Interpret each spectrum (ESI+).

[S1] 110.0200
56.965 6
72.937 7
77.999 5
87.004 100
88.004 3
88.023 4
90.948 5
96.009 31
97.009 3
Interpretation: Reads as magnesium adduct ion (MgC2H4N3O+). A better scan would help confirm this. RT = 447 s CE 40.

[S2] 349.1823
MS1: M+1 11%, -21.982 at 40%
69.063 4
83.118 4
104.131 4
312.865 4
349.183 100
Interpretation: Composition C14H30NaO8+; not identified further. This ion alone may not settle the call. RT = 454 s CE 40.

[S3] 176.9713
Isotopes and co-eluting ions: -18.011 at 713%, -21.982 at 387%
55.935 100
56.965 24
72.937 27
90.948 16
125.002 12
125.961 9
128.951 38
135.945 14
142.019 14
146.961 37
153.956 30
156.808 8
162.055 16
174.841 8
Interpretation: Reads as inorganic or metal-containing ion. RT = 460 s CE 40.

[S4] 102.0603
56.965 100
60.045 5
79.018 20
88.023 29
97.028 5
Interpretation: No formula scored well. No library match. The spectrum may be mixed. RT = 482 s CE 40.

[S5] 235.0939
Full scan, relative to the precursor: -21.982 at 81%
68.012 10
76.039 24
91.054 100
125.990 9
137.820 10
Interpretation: No formula scored well. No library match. RT = 497 s CE 40.

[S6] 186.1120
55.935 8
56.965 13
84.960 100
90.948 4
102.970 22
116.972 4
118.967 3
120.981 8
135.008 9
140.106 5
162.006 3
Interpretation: Tentative composition C9H16NO3+. Some main peaks are unassigned, so the spectrum may be mixed. The spectrum may be mixed. RT = 503 s CE 40.

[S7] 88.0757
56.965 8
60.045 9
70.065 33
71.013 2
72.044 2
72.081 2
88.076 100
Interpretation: Likely formula C4H9NO ([M+H]+, ion C4H10NO+). The spectrum may be mixed. RT = 514 s CE 40.
Candidates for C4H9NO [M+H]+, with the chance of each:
0.43 N-ethylacetamide, CCNC(C)=O
0.06 3-methylazetidin-2-ol, CC1CNC1O
0.06 1-methylazetidin-2-ol, CN1CCC1O
0.04 2-methylazetidin-2-ol, CC1(O)CCN1
0.41 other
Peak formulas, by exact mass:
88.076: C4H10NO+ precursor
72.044: C3H6NO+ loss of CH4
70.065: C4H8N+ loss of H2O
60.045: C2H6NO+ loss of C2H4

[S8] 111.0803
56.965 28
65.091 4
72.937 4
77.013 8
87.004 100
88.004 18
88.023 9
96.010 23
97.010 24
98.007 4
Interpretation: Tentative composition C7H11O+. Possibly formed in the source. Some main peaks are unassigned, so the spectrum may be mixed. The spectrum may be mixed. RT = 526 s CE 40.

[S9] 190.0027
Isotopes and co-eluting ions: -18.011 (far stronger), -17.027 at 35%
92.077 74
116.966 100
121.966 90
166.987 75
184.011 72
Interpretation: Reads as inorganic or metal-containing ion. RT = 541 s CE 40.

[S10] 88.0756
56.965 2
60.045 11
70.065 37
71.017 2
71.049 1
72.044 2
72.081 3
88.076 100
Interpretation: Likely formula C4H9NO ([M+H]+, ion C4H10NO+). The spectrum may be mixed. RT = 548 s CE 40.
Candidates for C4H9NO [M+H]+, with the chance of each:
0.43 N-ethylacetamide, CCNC(C)=O
0.06 3-methylazetidin-2-ol, CC1CNC1O
0.06 1-methylazetidin-2-ol, CN1CCC1O
0.04 2-methylazetidin-2-ol, CC1(O)CCN1
0.41 other
Peak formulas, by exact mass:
88.076: C4H10NO+ precursor
72.044: C3H6NO+ loss of CH4
71.049: C4H7O+ loss of NH3
70.065: C4H8N+ loss of H2O
60.045: C2H6NO+ loss of C2H4

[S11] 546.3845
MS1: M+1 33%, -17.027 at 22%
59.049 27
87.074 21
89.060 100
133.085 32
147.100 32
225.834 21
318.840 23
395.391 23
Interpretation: No formula scored well. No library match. RT = 560 s CE 40.

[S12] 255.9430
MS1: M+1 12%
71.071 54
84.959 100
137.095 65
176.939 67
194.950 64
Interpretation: Reads as inorganic or metal-containing ion. RT = 567 s CE 40.

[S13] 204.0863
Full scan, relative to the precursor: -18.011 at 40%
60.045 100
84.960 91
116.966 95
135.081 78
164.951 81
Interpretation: Tentative composition C8H14NO5+. Some main peaks are unassigned, so the spectrum may be mixed. RT = 576 s CE 40.

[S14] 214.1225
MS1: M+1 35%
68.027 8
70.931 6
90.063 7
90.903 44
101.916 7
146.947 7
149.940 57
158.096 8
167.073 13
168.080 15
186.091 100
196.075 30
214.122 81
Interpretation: Composition C14H16NO+; not identified further. RT = 578 s CE 40.

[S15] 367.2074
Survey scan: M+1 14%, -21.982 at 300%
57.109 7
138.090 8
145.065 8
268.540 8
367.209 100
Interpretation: Tentative composition C18H32NaO6+. This ion alone may not settle the call. RT = 578 s CE 40.

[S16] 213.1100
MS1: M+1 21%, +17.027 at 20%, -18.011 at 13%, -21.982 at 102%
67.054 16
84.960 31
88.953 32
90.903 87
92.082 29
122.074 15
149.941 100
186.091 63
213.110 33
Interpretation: Reads as inorganic or metal-containing ion. RT = 580 s CE 40.

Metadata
Species: Canis lupus familiaris
MS platform: Thermo Q Exactive Orbitrap
Run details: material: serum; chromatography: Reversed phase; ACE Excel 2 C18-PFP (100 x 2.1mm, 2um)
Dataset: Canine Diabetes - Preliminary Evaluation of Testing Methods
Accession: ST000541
